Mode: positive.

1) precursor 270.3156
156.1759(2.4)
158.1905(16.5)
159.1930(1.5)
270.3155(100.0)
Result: Likely Dimethyldioctylammonium, CCCCCCCC[N+](C)(C)CCCCCCCC (C18H40N, [M]+). Confidence 0.83. Elutes at 5.4 min.
Peak formulas, by exact mass: 270.3155: C18H40N+ (precursor); 158.1905: C10H24N+; 156.1759: C10H22N+
Possible structures for C18H40N [M]+ (probability): 83% Dimethyldioctylammonium, CCCCCCCC[N+](C)(C)CCCCCCCC; 17% something else

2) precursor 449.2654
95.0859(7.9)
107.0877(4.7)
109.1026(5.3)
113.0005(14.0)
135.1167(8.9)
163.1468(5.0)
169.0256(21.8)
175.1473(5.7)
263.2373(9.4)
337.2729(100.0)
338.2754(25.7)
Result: [M+H]+ of C22H41O7P; a weak lead is CCCCCC=CCC=CCCCCCCCC(=O)OCC(O)COP(=O)(O)OC or something close to it. Confidence 0.59. Elutes at 6.1 min.
Peak formulas, by exact mass: 337.2729: C21H37O3+; 263.2373: C18H31O+; 175.1473: C13H19+; 169.0256: C4H10O5P+; 135.1167: C10H15+; 113.0005: CH6O4P+; 109.1026: C8H13+; 95.0859: C7H11+
Possible structures for C22H41O7P [M+H]+ (probability): 59% CCCCCC=CCC=CCCCCCCCC(=O)OCC(O)COP(=O)(O)OC; 4% CCCCCC=CCC=CCCCCCCCC(=O)OC(CO)COP(=O)(O)OC (in silico); 37% something else

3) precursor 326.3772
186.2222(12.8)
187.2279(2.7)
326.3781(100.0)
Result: [M]+ of C22H48N: Didecyl-dimethylammonium, CCCCCCCCCC[N+](C)(C)CCCCCCCCCC, or an isomer much like it. Confidence 0.96. Elutes at 6.5 min.
Peak formulas, by exact mass: 326.3781: C22H48N+ (precursor); 186.2222: C12H28N+
Possible structures for C22H48N [M]+ (probability): 96% Didecyl-dimethylammonium, CCCCCCCCCC[N+](C)(C)CCCCCCCCCC; 4% something else

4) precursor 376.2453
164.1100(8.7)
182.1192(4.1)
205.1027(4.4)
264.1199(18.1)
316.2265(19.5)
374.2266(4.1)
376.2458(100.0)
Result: Ion formula probably C20H35NNaO4+. Confidence 0.80. Elutes at 6.7 min.
Peak formulas, by exact mass: 376.2458: C20H35NNaO4+ (precursor); 316.2265: C18H31NNaO2+; 264.1199: C12H19NNaO4+; 182.1192: C10H16NO2+

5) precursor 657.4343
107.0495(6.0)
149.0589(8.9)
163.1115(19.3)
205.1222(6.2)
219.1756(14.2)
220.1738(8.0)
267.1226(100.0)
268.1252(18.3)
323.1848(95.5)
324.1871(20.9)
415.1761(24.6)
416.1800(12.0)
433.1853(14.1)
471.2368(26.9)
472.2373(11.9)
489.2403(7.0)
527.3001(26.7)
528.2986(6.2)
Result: Tentatively CC(C)(C)c1cc(CCC(=O)OCC(CO)(CO)COC(=O)CCc2cc(C(C)(C)C)c(O)c(C(C)(C)C)c2)cc(C(C)(C)C)c1O (C39H60O8, [M+H]+). This scan alone may not settle the call. Confidence 0.59. Elutes at 7.3 min.
Peak formulas, by exact mass: 527.3001: C31H43O7+; 471.2368: C27H35O7+; 433.1853: C23H29O8+; 415.1761: C23H27O7+; 323.1848: C18H27O5+; 267.1226: C14H19O5+; 219.1756: C15H23O+; 205.1222: C13H17O2+; 163.1115: C11H15O+; 149.0589: C9H9O2+; 107.0495: C7H7O+
Possible structures for C39H60O8 [M+H]+ (probability): 59% CC(C)(C)c1cc(CCC(=O)OCC(CO)(CO)COC(=O)CCc2cc(C(C)(C)C)c(O)c(C(C)(C)C)c2)cc(C(C)(C)C)c1O; 5% CC(C)(C)c1cc(CCC(=O)OCC(C)(COC(=O)CCc2cc(C(C)(C)C)c(O)c(C(C)(C)C)c2)C(O)O)cc(C(C)(C)C)c1O; 36% something else

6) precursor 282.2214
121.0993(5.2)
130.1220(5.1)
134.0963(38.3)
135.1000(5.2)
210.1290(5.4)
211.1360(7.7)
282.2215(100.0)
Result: Tentatively N-phenyl-4-(2,4,4-trimethylpentan-2-yl)aniline, CC(C)(C)CC(C)(C)c1ccc(Nc2ccccc2)cc1 (C20H27N, [M+H]+). Class: Benzene and substituted derivatives. Confidence 0.56. Elutes at 7.6 min.
Peak formulas, by exact mass: 282.2215: C20H28N+ (precursor); 210.1290: C15H16N+; 134.0963: C9H12N+
Possible structures for C20H27N [M+H]+ (probability): 56% N-phenyl-4-(2,4,4-trimethylpentan-2-yl)aniline, CC(C)(C)CC(C)(C)c1ccc(Nc2ccccc2)cc1; 10% DBDPA, CC(C)(C)c1ccc(Nc2ccc(C(C)(C)C)cc2)cc1; 6% 4-(2-methylheptan-2-yl)-N-phenylaniline, CCCCCC(C)(C)c1ccc(Nc2ccccc2)cc1; 28% something else

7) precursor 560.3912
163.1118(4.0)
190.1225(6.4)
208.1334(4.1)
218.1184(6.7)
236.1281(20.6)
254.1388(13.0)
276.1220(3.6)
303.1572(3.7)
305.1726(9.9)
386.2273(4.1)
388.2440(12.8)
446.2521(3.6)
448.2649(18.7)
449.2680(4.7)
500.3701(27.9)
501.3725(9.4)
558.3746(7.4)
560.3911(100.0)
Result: Ion C31H55NNaO6+, likely [M+Na]+ of C31H55NO6; structure open. Confidence 0.84. Elutes at 8.4 min.
Peak formulas, by exact mass: 560.3911: C31H55NNaO6+ (precursor); 500.3701: C29H51NNaO4+; 448.2649: C23H39NNaO6+; 446.2521: C23H37NNaO6+; 388.2440: C21H35NNaO4+; 386.2273: C21H33NNaO4+; 218.1184: C13H16NO2+; 163.1118: C11H15O+

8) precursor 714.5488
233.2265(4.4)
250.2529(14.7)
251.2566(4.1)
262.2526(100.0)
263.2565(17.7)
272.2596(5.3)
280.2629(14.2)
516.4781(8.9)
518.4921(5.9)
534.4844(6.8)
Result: A weak lead: HexCer 34:2;O3, C40H75NO9, [M+H]+. Confidence 0.52. Elutes at 8.7 min.
Peak formulas, by exact mass: 534.4844: C34H64NO3+; 518.4921: C34H64NO2+; 516.4781: C34H62NO2+; 280.2629: C18H34NO+; 272.2596: C16H34NO2+; 262.2526: C18H32N+; 250.2529: C17H32N+; 233.2265: C17H29+

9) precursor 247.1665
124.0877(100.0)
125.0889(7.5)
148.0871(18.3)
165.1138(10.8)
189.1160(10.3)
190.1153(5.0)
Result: Ion formula probably C12H19N6+. Confidence 0.74. Elutes at 8.7 min.
Peak formulas, by exact mass: 165.1138: C8H13N4+; 148.0871: C8H10N3+; 124.0877: C6H10N3+

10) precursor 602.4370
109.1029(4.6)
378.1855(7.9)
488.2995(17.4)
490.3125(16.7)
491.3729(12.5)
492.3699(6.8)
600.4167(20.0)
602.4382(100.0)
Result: Ion formula probably C34H61NNaO6+. This scan alone may not settle the call. Confidence 0.81. Elutes at 8.9 min.
Peak formulas, by exact mass: 602.4382: C34H61NNaO6+ (precursor); 490.3125: C26H45NNaO6+; 488.2995: C26H43NNaO6+; 109.1029: C8H13+

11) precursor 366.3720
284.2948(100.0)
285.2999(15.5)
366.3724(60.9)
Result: Likely N-cyclohexyloctadecanamide, CCCCCCCCCCCCCCCCCC(=O)NC1CCCCC1 or a close isomer (C24H47NO, [M+H]+). Confidence 0.78. Elutes at 8.9 min.
Peak formulas, by exact mass: 366.3724: C24H48NO+ (precursor); 284.2948: C18H38NO+
Possible structures for C24H47NO [M+H]+ (probability): 78% N-cyclohexyloctadecanamide, CCCCCCCCCCCCCCCCCC(=O)NC1CCCCC1; 22% something else

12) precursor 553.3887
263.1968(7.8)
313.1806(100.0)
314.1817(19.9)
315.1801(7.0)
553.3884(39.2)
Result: Ion C30H58NaO5S+, likely [M+Na]+ of C30H58O5S; structure open. Confidence 0.71. Elutes at 9.3 min.
Peak formulas, by exact mass: 553.3884: C30H58NaO5S+ (precursor); 313.1806: C15H30NaO3S+; 263.1968: C15H28NaO2+
Possible structures for C30H58O5S [M+Na]+ (probability): 37% Didodecyl 3,3'-sulphinylbispropionate, CCCCCCCCCCCCOC(=O)CC[S+]([O-])CCC(=O)OCCCCCCCCCCCC; 63% something else

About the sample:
Source: Solanum lycopersicum
Instrument: maXis
Preparation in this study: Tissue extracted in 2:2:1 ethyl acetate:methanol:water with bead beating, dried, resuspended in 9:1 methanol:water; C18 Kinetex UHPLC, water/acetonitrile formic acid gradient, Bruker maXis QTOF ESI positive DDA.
This injection: method: maXis QTOF, C18, positive mode; material: petiole
Project: 3D Nightshade MaXis
